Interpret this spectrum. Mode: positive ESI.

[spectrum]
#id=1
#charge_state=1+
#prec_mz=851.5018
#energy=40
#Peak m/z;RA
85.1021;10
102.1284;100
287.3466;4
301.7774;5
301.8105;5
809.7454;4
Fragments with one fitting formula: 102.1284 C6H16N+, 85.1021 C6H13+. It comes off at 5.2 min.

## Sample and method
MS platform: Thermo Q Exactive HF hybrid Orbitrap
Run type: blank
Dataset: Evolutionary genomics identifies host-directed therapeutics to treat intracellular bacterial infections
